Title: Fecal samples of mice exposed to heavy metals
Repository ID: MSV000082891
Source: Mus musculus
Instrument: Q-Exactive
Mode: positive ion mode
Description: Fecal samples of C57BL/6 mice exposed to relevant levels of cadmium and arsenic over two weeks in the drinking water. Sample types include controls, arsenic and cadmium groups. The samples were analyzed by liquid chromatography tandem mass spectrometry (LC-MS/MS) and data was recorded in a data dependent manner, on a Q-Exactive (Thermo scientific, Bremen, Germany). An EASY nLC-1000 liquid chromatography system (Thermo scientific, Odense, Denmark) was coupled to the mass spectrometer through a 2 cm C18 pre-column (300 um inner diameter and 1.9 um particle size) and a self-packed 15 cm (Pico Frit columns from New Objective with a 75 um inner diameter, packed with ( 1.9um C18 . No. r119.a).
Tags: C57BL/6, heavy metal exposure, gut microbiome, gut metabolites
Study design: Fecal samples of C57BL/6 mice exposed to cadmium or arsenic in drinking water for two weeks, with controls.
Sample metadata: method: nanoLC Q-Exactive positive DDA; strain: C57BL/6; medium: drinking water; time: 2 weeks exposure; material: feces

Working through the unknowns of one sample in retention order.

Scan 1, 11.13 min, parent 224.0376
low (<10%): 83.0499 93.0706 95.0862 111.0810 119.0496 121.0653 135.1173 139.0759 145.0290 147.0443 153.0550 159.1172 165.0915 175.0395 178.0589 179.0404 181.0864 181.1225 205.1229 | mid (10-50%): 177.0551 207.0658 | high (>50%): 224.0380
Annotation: Small ions: 93.0706 C7H9+, 83.0499 C5H7O+. Formula: undetermined. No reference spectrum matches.

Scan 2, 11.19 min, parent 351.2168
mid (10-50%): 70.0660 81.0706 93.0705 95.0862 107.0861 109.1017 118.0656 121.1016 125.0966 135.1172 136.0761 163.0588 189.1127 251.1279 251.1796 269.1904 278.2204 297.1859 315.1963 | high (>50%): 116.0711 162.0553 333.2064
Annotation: Neutral losses: H2O to 333.2064, 2 H2O to 315.1963, 3 H2O to 297.1859. Small ions: 135.1172 C10H15+, 121.1016 C9H13+, 118.0656 C8H8N+, 116.0711 C5H10NO2+, 109.1017 C8H13+, 107.0861 C8H11+, 95.0862 C7H11+, 93.0705 C7H9+, 81.0706 C6H9+, 70.0660 C4H8N+. Often a marker: 70.0660 (proline immonium); isomers are possible. Formula: undetermined. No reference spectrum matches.

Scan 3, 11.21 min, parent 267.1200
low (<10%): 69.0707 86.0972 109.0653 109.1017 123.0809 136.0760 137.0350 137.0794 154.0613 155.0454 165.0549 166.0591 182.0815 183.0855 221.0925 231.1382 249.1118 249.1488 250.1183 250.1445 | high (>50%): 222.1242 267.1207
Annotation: Formula candidates: C10H15N6O3+ (score 0.64, explains 78%). The first would be C10H14N6O3 as [M+H]+. Assuming C10H15N6O3+: peaks explained: 249.1118 C10H13N6O2+, 155.0454 C6H7N2O3+, 154.0613 C6H8N3O2+, 137.0350 C6H5N2O2+, 86.0972 C5H12N+, 69.0707 C5H9+. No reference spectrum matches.

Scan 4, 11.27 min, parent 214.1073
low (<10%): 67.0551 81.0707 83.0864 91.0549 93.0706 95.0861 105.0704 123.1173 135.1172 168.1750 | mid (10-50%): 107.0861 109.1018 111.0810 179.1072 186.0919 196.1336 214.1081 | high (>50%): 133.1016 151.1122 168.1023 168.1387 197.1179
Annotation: Best ion formula, uncertain: C10H16NO4+.

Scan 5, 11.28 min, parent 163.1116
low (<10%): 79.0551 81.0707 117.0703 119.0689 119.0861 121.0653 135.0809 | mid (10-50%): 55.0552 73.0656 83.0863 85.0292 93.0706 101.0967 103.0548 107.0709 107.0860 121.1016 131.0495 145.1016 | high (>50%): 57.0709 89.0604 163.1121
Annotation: The ion is C11H15O+.

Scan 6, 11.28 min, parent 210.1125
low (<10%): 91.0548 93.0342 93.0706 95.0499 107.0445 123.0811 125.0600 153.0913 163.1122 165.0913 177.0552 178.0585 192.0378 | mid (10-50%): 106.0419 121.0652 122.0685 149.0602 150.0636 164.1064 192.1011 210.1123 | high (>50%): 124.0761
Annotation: Likely formula C11H15NO3 ([M+H]+, ion C11H16NO3+). Confidence 0.74.
Peak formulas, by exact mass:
- m/z 91.0548 C7H7+
- m/z 93.0342 C6H5O+
- m/z 93.0706 C7H9+
- m/z 95.0499 C6H7O+
- m/z 106.0419 C7H6O+•
- m/z 121.0652 C8H9O+ (C3H7NO2 lost)
- m/z 123.0811 C8H11O+ (C3H5NO2 lost)
- m/z 124.0761 C7H10NO+ (C4H6O2 lost)
- m/z 125.0600 C7H9O2+ (C4H7NO lost)
- m/z 149.0602 C9H9O2+ (C2H7NO lost)
- m/z 153.0913 C9H13O2+ (C2H3NO lost)
- m/z 165.0913 C10H13O2+ (CH3NO lost)
- m/z 210.1123 C11H16NO3+ (precursor)

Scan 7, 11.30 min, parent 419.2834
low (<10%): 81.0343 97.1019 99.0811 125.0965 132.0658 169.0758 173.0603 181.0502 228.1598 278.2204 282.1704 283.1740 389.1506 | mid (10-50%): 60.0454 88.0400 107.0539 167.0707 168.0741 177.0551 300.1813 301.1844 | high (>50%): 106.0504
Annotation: Likely formula C21H39NO7 ([M+H]+, ion C21H40NO7+). The selected precursor is its M+1 isotope peak. Confidence 0.80.

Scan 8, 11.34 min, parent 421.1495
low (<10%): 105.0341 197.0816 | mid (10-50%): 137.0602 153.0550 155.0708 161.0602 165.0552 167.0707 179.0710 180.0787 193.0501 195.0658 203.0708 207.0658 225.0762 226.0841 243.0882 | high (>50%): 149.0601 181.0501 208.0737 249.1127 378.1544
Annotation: Likely formula C21H24O9 ([M+H]+, ion C21H25O9+). Confidence 0.83.
Peak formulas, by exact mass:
- m/z 105.0341 C7H5O+
- m/z 137.0602 C8H9O2+
- m/z 149.0601 C9H9O2+
- m/z 153.0550 C8H9O3+
- m/z 155.0708 C8H11O3+
- m/z 161.0602 C10H9O2+
- m/z 165.0552 C9H9O3+
- m/z 167.0707 C9H11O3+
- m/z 179.0710 C10H11O3+
- m/z 180.0787 C10H12O3+•
- m/z 181.0501 C9H9O4+
- m/z 193.0501 C10H9O4+
- m/z 195.0658 C10H11O4+
- m/z 197.0816 C10H13O4+
- m/z 203.0708 C12H11O3+
- m/z 207.0658 C11H11O4+
- m/z 208.0737 C11H12O4+•
- m/z 225.0762 C11H13O5+
- m/z 226.0841 C11H14O5+•
- m/z 243.0882 C11H15O6+
- m/z 249.1127 C14H17O4+
